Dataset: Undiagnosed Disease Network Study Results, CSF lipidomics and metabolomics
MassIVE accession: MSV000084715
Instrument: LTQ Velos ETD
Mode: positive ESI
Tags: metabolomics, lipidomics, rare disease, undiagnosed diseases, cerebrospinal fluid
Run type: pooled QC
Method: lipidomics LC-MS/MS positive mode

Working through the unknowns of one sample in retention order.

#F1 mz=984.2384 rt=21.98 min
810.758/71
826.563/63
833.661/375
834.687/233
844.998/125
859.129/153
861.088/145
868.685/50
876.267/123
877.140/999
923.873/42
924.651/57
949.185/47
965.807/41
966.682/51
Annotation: Reads as siloxane background ion. This scan alone may not settle the call.

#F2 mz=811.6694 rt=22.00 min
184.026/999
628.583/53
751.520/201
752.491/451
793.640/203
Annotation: Best ion formula, uncertain: C47H92N2O6P+. This scan alone may not settle the call.

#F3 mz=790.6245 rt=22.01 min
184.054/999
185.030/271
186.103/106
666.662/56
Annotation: Best ion formula, uncertain: C44H87NO8P+. What was isolated is the M+2 isotope of that ion.

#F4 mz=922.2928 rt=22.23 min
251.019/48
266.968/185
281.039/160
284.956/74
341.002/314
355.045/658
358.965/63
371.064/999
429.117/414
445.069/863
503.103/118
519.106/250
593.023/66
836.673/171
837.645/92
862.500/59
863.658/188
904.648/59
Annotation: Reads as siloxane background ion. This scan alone may not settle the call.

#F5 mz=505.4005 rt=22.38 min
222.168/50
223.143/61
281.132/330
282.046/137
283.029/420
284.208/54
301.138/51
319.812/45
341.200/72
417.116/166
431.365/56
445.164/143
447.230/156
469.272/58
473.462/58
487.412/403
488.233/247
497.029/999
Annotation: Best ion formula, uncertain: C30H53N2O4+. This scan alone may not settle the call. Some main peaks are unassigned, so the spectrum may be mixed.

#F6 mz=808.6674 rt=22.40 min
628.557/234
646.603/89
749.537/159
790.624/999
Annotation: Best ion formula, uncertain: C48H90NO8+.

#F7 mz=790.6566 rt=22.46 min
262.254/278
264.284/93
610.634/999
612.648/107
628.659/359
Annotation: Ion formula C48H88NO7+; adduct and structure open. This scan alone may not settle the call.

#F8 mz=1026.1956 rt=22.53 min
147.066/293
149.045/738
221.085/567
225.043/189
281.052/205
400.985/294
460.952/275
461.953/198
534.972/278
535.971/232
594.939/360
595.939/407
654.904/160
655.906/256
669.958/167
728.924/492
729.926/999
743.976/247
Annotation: By mass alone: 149.045 C5H9O5+, 147.066 C6H11O4+.

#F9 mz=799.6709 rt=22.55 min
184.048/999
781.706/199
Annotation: Best ion formula, uncertain: C46H92N2O6P+. This scan alone may not settle the call.

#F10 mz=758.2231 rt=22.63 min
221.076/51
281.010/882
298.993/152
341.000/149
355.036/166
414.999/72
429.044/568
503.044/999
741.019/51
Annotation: Reads as siloxane background ion. This scan alone may not settle the call.

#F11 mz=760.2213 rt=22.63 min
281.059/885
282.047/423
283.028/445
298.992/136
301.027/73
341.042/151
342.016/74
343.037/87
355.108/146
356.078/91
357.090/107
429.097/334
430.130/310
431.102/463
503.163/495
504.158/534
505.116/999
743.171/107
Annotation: Reads as siloxane background ion. This scan alone may not settle the call.

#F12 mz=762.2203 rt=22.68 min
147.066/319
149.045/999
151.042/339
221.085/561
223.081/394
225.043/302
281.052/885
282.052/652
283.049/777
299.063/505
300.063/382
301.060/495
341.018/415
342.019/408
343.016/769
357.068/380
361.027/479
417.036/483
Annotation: By mass alone: 149.045 C5H9O5+, 147.066 C6H11O4+.

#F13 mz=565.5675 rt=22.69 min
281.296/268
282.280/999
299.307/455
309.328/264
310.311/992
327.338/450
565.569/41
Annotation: [M+H]+ of C36H72N2O2; probably N-[2-(hexadecanoylamino)ethyl]octadecanamide, CCCCCCCCCCCCCCCCCC(=O)NCCNC(=O)CCCCCCCCCCCCCCC or a near isomer. Likely class: Fatty Acyls.
Candidates for C36H72N2O2 [M+H]+, with the chance of each: N-[2-(hexadecanoylamino)ethyl]octadecanamide, CCCCCCCCCCCCCCCCCC(=O)NCCNC(=O)CCCCCCCCCCCCCCC, p=73%; none of these, p=27%
Fragment ions: 281.296 C18H37N2+; 282.280 C18H36NO+; 299.307 C18H39N2O+; 309.328 C20H41N2+; 310.311 C20H40NO+; 327.338 C20H43N2O+; 565.569 C36H73N2O2+ precursor

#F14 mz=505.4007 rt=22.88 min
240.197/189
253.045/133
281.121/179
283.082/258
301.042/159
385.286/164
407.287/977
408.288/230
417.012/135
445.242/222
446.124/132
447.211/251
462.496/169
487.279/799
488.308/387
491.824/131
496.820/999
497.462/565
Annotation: Best ion formula, uncertain: C30H53N2O4+. This scan alone may not settle the call.

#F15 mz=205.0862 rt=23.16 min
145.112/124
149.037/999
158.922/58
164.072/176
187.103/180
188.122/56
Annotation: Best ion formula, uncertain: C12H13O3+. This scan alone may not settle the call. Some main peaks are unassigned, so the spectrum may be mixed.

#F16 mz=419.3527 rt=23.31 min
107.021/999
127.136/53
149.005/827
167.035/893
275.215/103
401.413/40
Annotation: Best ion formula, uncertain: C27H47O3+. This scan alone may not settle the call. Some main peaks are unassigned, so the spectrum may be mixed.

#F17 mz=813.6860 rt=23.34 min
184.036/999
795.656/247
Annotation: Best ion formula, uncertain: C47H94N2O6P+. This scan alone may not settle the call.

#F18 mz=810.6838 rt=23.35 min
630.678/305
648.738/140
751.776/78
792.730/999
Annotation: Best ion formula, uncertain: C48H92NO8+. Some main peaks are unassigned, so the spectrum may be mixed.

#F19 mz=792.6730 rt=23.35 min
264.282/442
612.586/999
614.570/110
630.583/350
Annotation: Probably HexCer 42:2;O2, C48H91NO8, as [M+H-H2O]+. This scan alone may not settle the call.
Fragment ions: 612.586 C42H76O2+•; 630.583 C41H76NO3+ (loss of C7H14O4)

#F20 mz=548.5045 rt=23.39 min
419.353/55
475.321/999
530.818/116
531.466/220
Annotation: Ion formula C35H66NO3+; adduct and structure open. This scan alone may not settle the call. Some main peaks are unassigned, so the spectrum may be mixed.

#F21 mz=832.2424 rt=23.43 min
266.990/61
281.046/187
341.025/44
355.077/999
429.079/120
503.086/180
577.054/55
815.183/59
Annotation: Reads as siloxane background ion. This scan alone may not settle the call.

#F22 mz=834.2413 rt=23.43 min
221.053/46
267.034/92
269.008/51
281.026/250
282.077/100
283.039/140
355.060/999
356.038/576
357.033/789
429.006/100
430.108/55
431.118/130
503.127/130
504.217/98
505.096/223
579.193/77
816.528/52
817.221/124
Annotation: Reads as siloxane background ion. This scan alone may not settle the call.

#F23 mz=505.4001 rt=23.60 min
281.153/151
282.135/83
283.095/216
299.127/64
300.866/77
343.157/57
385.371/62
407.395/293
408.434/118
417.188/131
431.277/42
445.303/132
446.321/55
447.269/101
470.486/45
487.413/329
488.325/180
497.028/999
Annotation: Best ion formula, uncertain: C30H53N2O4+. This scan alone may not settle the call. Some main peaks are unassigned, so the spectrum may be mixed.

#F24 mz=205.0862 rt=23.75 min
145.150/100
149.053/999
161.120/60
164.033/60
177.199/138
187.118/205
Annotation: Ion formula C12H13O3+; adduct and structure open. This scan alone may not settle the call. Some main peaks are unassigned, so the spectrum may be mixed.

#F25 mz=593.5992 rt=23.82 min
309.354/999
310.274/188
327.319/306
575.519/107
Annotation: Best ion formula, uncertain: C38H77N2O2+. This scan alone may not settle the call.
